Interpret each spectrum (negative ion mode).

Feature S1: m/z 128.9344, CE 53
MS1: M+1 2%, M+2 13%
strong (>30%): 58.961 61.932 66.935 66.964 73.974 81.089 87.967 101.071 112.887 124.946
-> Likely inorganic or metal-containing ion. Observed at 0.6 min.

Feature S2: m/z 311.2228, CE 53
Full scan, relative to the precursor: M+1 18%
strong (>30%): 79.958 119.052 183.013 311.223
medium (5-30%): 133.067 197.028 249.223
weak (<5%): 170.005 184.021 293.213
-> Tentative composition C18H31O4-. The call may need more than this one scan. Observed at 1.0 min.

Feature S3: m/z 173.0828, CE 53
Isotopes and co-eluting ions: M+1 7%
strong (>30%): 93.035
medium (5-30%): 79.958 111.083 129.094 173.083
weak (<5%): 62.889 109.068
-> C8H13O4-; most likely C8H14O4 as [M-H]-. No structure assigned. Observed at 1.5 min.
Annotated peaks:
  173.083 = C8H13O4- precursor
  93.035 = C6H5O- loss of C2H8O3

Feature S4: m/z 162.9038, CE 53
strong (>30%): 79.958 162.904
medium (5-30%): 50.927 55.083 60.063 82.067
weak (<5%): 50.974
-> Likely inorganic or metal-containing ion. Observed at 1.7 min.

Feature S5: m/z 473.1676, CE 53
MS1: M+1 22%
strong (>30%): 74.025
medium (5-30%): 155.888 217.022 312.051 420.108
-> Tentative formulas, best first: C22H25N4O8- (85% of fragment height). Observed at 2.0 min.

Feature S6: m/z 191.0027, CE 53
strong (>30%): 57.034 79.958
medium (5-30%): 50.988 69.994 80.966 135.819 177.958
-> Likely inorganic or metal-containing ion. Observed at 2.0 min.

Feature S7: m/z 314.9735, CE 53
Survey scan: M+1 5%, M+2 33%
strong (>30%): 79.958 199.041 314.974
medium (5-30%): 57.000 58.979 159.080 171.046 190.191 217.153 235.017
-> Tentative composition C12H8ClO6S-. Observed at 2.3 min.
Annotated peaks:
  314.974 = C12H8ClO6S- precursor
  235.017 = C12H8ClO3- loss of SO3
  199.041 = C12H7O3-
  171.046 = C11H7O2-

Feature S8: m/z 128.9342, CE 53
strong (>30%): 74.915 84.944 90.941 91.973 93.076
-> Likely inorganic or metal-containing ion. The spectrum may be mixed. Observed at 2.6 min.

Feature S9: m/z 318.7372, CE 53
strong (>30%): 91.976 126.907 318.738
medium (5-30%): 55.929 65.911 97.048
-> Likely inorganic or metal-containing ion. Observed at 3.3 min.

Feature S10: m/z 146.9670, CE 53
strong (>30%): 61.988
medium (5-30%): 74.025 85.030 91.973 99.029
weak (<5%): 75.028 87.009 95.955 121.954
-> No confident match or formula. The spectrum may be mixed. Observed at 3.9 min.

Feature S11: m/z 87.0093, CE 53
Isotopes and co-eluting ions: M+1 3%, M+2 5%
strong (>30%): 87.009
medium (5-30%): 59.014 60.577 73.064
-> Tentative composition C3H3O3-. Observed at 4.0 min.

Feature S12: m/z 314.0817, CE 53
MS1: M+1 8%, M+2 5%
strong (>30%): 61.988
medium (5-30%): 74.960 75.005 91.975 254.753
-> Tentative formulas, best first: C12H16N3O5S- (51% of fragment height). Observed at 4.2 min.

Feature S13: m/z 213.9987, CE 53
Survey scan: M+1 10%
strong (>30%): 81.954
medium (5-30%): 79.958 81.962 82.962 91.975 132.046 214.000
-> Likely inorganic or metal-containing ion. Observed at 4.5 min.

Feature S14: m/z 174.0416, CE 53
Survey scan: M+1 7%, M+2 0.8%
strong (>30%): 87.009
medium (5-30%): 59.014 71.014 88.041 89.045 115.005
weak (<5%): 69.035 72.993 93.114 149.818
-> No annotation. Observed at 4.9 min.

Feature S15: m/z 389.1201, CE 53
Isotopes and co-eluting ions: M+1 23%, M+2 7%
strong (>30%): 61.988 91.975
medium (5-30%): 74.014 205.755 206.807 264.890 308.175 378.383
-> Tentative formulas, best first: C16H25N2O5S2- (45% of fragment height); C15H21N2O10- (35% of fragment height). Observed at 5.8 min.

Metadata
Organism or sample type: Rattus norvegicus
MS platform: Thermo Q Exactive Orbitrap
Sample metadata: health: control (group housed); treatment: vehicle (saline); time: 3 weeks treatment; material: serum; group: Control; chromatography: HILIC; SeQuant ZIC-HILIC (150 x 2.1mm,5um)
Study: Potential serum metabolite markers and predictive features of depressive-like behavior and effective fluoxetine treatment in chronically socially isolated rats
